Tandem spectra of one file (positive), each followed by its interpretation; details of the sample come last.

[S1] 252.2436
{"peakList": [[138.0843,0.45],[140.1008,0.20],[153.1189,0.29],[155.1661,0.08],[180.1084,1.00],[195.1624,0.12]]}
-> The ion is C15H30N3+. This scan alone may not settle the call. Some main peaks are unassigned, so the spectrum may be mixed. Eluted at 18.2 min.

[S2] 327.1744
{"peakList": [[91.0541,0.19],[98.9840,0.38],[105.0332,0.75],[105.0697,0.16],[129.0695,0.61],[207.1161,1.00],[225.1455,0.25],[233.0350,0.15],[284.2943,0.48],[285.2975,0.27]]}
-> Tentative composition C24H23O+. Eluted at 18.2 min.
Annotated peaks: 207.1161 = C16H15+ | 129.0695 = C10H9+ | 105.0697 = C8H9+ | 105.0332 = C7H5O+ | 91.0541 = C7H7+
Structure candidates for C24H22O [M+H]+, most likely first: 0.15 O=C(CC(CC=Cc1ccccc1)c1ccccc1)c1ccccc1 (in silico) | 0.85 something else

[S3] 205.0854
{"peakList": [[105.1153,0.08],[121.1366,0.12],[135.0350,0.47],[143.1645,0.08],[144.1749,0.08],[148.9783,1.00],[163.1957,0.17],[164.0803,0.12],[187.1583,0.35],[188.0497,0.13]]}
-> The ion is C12H13O3+. This scan alone may not settle the call. Some main peaks are unassigned, so the spectrum may be mixed. Eluted at 18.3 min.

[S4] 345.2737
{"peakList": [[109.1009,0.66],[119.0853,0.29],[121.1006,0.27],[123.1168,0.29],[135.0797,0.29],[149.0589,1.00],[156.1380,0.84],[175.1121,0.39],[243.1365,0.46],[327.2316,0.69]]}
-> C18H37N2O4+; most likely C18H33NO4 as [M+NH4]+. No structure assigned. This ion alone may not settle the call. Eluted at 18.3 min.
Annotated peaks: 175.1121 = C12H15O+ | 156.1380 = C9H18NO+ | 149.0589 = C9H9O2+ | 135.0797 = C9H11O+ | 123.1168 = C9H15+ | 121.1006 = C9H13+ | 119.0853 = C9H11+ | 109.1009 = C8H13+

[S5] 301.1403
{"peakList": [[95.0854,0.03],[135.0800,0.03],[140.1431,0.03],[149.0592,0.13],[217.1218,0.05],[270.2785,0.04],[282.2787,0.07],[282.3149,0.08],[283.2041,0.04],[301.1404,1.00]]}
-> C16H22NaO4+; most likely C16H22O4 as [M+Na]+. No structure assigned. Eluted at 18.7 min.
Annotated peaks: 301.1404 = C16H22NaO4+ precursor | 217.1218 = C14H17O2+ | 149.0592 = C9H9O2+ | 135.0800 = C9H11O+ | 95.0854 = C7H11+
Structure candidates for C16H22O4 [M+Na]+, most likely first: 0.05 Dibutyl phthalate, CCCCOC(=O)c1ccccc1C(=O)OCCCC | 0.05 Dibutyl terephthalate, CCCCOC(=O)c1ccc(C(=O)OCCCC)cc1 | 0.90 something else

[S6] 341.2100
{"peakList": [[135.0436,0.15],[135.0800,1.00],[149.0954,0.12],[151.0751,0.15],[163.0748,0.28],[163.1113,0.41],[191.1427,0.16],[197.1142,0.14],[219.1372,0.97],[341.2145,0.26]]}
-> C22H29O3+; most likely C22H28O3 as [M+H]+. No structure assigned. Eluted at 18.7 min.
Annotated peaks: 341.2145 = C22H29O3+ precursor | 219.1372 = C14H19O2+ | 191.1427 = C13H19O+ | 163.1113 = C11H15O+ | 163.0748 = C10H11O2+ | 151.0751 = C9H11O2+ | 149.0954 = C10H13O+ | 135.0800 = C9H11O+ | 135.0436 = C8H7O2+

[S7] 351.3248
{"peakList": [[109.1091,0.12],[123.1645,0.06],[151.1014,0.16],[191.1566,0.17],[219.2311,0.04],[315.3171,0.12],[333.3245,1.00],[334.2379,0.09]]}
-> Tentative composition C23H43O2+. This scan alone may not settle the call. Some main peaks are unassigned, so the spectrum may be mixed. Eluted at 18.8 min.

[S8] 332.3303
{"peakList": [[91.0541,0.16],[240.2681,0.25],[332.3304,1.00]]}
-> [M]+ of C23H42N; probably Benzyl-dimethyl-tetradecylammonium, CCCCCCCCCCCCCC[N+](C)(C)Cc1ccccc1 or a near isomer. Likely class: Benzene and substituted derivatives. Eluted at 18.8 min.
Annotated peaks: 332.3304 = C23H42N+ precursor | 240.2681 = C16H34N+ | 91.0541 = C7H7+
Structure candidates, most likely first: 0.48 Benzyl-dimethyl-tetradecylammonium, CCCCCCCCCCCCCC[N+](C)(C)Cc1ccccc1 as [M]+ | 0.07 N-benzyl-14-methylpentadecan-1-amine, CC(C)CCCCCCCCCCCCCNCc1ccccc1 as [M+H]+ | 0.05 N-benzyl-12-ethyltetradecan-1-amine, CCC(CC)CCCCCCCCCCCNCc1ccccc1 as [M+H]+ | 0.40 something else

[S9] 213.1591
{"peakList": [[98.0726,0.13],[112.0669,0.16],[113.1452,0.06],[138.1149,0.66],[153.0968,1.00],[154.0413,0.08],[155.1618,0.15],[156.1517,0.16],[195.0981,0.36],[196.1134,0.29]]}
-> Tentative composition C11H21N2O2+. Some main peaks are unassigned, so the spectrum may be mixed. Eluted at 19.1 min.

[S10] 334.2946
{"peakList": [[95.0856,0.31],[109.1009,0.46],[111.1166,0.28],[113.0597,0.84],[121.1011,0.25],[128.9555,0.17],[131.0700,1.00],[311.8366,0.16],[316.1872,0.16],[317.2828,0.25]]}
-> Tentative composition C18H40NO4+. This spectrum alone may not be enough to confirm it. Eluted at 19.3 min.
Annotated peaks: 131.0700 = C6H11O3+ | 121.1011 = C9H13+ | 113.0597 = C6H9O2+ | 111.1166 = C8H15+ | 109.1009 = C8H13+ | 95.0856 = C7H11+
Structure candidates for C18H36O4 [M+NH4]+, most likely first: 0.40 9,10-Dihydroxystearic acid, CCCCCCCCC(O)C(O)CCCCCCCC(=O)O | 0.60 something else

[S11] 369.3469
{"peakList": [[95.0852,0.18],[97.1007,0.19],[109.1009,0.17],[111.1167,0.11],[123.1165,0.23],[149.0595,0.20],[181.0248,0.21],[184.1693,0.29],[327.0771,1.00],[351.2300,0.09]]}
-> By mass alone: 123.1165 C9H15+, 111.1167 C8H15+, 109.1009 C8H13+, 97.1007 C7H13+, 95.0852 C7H11+. Formula: undetermined. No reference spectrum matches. Eluted at 20.0 min.

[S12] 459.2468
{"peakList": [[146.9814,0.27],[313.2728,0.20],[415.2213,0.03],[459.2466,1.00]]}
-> [M+Na]+ of C21H41O7P; a weak lead is C=COP(=O)(O)OCC(O)COC(=O)CCCCCCCCCCCCCCC or something close to it. Likely class: Glycerophospholipids. Eluted at 20.1 min.
Annotated peaks: 459.2466 = C21H41NaO7P+ precursor | 415.2213 = C19H37NaO6P+ | 313.2728 = C19H37O3+ | 146.9814 = C2H5NaO4P+
Structure candidates for C21H41O7P [M+Na]+, most likely first: 0.25 C=COP(=O)(O)OCC(O)COC(=O)CCCCCCCCCCCCCCC | 0.10 CCCCCCCCCCCCCCCC(=O)OCC(O)COP1(=O)OCCO1 (in silico) | 0.65 something else

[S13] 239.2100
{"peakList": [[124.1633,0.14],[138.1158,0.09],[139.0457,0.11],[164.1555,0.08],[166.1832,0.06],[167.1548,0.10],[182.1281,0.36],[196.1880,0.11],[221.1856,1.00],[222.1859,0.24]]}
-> The ion is C14H27N2O+. This scan alone may not settle the call. Some main peaks are unassigned, so the spectrum may be mixed. Eluted at 20.3 min.

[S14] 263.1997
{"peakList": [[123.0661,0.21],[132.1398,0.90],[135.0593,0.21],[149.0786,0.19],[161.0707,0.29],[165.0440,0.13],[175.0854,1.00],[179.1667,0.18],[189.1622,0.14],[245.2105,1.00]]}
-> The ion is C17H27O2+. This scan alone may not settle the call. Some main peaks are unassigned, so the spectrum may be mixed. Eluted at 20.4 min.

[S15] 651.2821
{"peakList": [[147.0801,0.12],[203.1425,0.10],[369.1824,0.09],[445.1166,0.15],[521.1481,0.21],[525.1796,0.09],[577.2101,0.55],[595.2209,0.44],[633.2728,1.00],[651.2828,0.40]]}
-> Precursor loses H2O to 633.2728, C4H8 to 595.2209. Tentative formulas, best first: C40H40N2NaO5+, score 0.60. If right, neutral C40H40N2O5, [M+Na]+. If C40H40N2NaO5+: peaks explained: 633.2728 C40H38N2NaO4+, 595.2209 C36H32N2NaO5+, 577.2101 C36H30N2NaO4+, 521.1481 C32H22N2NaO4+, 203.1425 C14H19O+, 147.0801 C10H11O+. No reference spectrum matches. Eluted at 20.5 min.

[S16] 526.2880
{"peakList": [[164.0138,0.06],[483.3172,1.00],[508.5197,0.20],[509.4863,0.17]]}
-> The ion is C25H46NNaO7P+. This scan alone may not settle the call. Eluted at 20.8 min.

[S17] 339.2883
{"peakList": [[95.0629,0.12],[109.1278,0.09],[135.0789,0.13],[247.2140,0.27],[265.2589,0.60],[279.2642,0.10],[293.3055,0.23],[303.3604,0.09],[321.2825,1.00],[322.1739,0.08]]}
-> Tentative composition C21H39O3+. Some main peaks are unassigned, so the spectrum may be mixed. Eluted at 20.8 min.

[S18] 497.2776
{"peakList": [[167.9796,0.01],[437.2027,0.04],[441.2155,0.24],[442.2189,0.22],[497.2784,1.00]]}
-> The ion is C28H43NaO4P+. This ion alone may not settle the call. Eluted at 21.0 min.

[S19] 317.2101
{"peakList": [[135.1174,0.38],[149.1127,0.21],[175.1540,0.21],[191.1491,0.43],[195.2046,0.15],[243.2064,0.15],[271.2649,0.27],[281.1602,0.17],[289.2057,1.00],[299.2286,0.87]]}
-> Tentative composition C20H29O3+. Some main peaks are unassigned, so the spectrum may be mixed. Eluted at 21.1 min.

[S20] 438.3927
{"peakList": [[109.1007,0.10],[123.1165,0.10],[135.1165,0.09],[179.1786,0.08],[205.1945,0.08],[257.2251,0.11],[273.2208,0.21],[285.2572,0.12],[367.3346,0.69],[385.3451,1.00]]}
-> C27H52NO3+; most likely C27H48O3 as [M+NH4]+. No structure assigned. Likely class: Steroids and steroid derivatives. Eluted at 21.2 min.
Annotated peaks: 385.3451 = C27H45O+ | 367.3346 = C27H43+ | 205.1945 = C15H25+ | 179.1786 = C13H23+ | 135.1165 = C10H15+ | 123.1165 = C9H15+ | 109.1007 = C8H13+
Structure candidates for C27H48O3 [M+NH4]+, most likely first: 0.07 Cholestane-3,5,6-triol, CC(C)CCCC(C)C1CCC2C3CC(O)C4(O)CC(O)CCC4(C)C3CCC12C | 0.04 5beta-Cholestane-3beta,7alpha,25-triol, CC(CCCC(C)(C)O)C1CCC2C3C(O)CC4CC(O)CCC4(C)C3CCC12C | 0.04 5beta-cholestane-3alpha,7alpha,12alpha-triol, CC(C)CCCC(C)C1CCC2C3C(O)CC4CC(O)CCC4(C)C3CC(O)C12C | 0.85 something else

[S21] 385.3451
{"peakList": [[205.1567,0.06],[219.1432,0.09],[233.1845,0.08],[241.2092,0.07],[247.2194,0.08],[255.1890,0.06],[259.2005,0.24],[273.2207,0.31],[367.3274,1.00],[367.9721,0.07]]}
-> Tentative composition C27H45O+. Some main peaks are unassigned, so the spectrum may be mixed. Eluted at 21.2 min.

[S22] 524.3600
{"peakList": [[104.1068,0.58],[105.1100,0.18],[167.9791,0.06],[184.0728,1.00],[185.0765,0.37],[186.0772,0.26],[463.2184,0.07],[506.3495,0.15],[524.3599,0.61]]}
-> Tentative composition C26H53NO7P+. What was isolated is the M+2 isotope of that ion. Eluted at 21.2 min.

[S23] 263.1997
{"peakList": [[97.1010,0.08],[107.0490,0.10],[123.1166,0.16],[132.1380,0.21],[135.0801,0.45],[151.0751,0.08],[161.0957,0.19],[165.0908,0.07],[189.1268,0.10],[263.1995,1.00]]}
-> C17H27O2+; most likely C17H26O2 as [M+H]+. No structure assigned. Eluted at 21.6 min.
Annotated peaks: 263.1995 = C17H27O2+ precursor | 189.1268 = C13H17O+ | 165.0908 = C10H13O2+ | 161.0957 = C11H13O+ | 151.0751 = C9H11O2+ | 135.0801 = C9H11O+ | 123.1166 = C9H15+ | 107.0490 = C7H7O+ | 97.1010 = C7H13+

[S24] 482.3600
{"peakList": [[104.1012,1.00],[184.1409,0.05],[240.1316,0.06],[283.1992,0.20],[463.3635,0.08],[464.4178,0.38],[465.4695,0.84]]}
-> The ion is C24H53NO6P+. This scan alone may not settle the call. Some main peaks are unassigned, so the spectrum may be mixed. Eluted at 22.0 min.

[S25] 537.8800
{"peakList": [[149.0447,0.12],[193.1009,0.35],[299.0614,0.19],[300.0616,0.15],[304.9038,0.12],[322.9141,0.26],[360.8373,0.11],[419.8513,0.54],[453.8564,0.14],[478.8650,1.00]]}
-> Tentative composition C21H10BrKNO5S2+. Eluted at 22.1 min.

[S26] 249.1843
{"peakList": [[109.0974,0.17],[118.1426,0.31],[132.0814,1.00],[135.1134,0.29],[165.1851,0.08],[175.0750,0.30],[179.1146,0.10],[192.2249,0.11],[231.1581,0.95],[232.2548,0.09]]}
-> The ion is C16H25O2+. This scan alone may not settle the call. Some main peaks are unassigned, so the spectrum may be mixed. Eluted at 22.4 min.

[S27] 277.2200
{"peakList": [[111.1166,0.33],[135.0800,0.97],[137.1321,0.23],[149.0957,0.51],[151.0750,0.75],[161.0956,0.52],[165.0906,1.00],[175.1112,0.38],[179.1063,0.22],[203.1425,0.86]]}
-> Formula: undetermined. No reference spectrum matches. Eluted at 22.7 min.

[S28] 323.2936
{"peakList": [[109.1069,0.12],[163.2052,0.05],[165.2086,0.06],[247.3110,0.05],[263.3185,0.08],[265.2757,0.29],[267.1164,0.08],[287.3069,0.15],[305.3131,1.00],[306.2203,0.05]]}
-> The ion is C21H39O2+. This scan alone may not settle the call. Some main peaks are unassigned, so the spectrum may be mixed. Eluted at 22.7 min.

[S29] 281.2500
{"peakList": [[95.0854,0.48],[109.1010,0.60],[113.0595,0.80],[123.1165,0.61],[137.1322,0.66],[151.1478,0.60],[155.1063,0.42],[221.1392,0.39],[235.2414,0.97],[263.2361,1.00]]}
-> Formula: undetermined. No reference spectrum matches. Eluted at 22.8 min.

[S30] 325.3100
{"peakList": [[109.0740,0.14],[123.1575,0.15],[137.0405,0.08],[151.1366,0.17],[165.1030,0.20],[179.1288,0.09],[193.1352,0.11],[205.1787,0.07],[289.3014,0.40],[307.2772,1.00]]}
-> The ion is C21H41O2+. This scan alone may not settle the call. Some main peaks are unassigned, so the spectrum may be mixed. Eluted at 23.1 min.

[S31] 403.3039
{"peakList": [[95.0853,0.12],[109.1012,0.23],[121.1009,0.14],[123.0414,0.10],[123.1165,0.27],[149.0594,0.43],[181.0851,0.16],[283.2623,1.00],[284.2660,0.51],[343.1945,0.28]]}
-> By mass alone: 123.1165 C9H15+, 121.1009 C9H13+, 109.1012 C8H13+, 95.0853 C7H11+. Formula: undetermined. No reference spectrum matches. Eluted at 23.1 min.

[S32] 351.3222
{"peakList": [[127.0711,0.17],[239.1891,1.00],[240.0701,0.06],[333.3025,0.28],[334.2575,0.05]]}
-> Tentative composition C19H39N6+. This scan alone may not settle the call. Some main peaks are unassigned, so the spectrum may be mixed. Eluted at 23.3 min.

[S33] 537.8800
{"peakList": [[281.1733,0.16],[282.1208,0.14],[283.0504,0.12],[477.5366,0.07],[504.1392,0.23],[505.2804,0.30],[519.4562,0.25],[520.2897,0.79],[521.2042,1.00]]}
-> Likely inorganic or metal-containing ion. This scan alone may not settle the call. Eluted at 23.4 min.

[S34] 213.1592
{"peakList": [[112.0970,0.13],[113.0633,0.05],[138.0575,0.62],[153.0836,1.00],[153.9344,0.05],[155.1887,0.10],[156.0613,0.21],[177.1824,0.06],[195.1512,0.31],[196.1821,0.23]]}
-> Tentative composition C11H21N2O2+. Some main peaks are unassigned, so the spectrum may be mixed. Eluted at 23.4 min.

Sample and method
Organism or sample type: Homo sapiens
MS platform: LTQ Orbitrap Velos
Preparation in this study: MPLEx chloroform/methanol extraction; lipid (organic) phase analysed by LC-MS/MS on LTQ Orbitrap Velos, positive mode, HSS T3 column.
Method: lipidomics, positive mode, LTQ Orbitrap Velos, HSS T3 column
Treatment: mock infection
Extract: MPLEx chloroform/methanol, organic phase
Time: 48 h
Material: primary human airway epithelial cells
Data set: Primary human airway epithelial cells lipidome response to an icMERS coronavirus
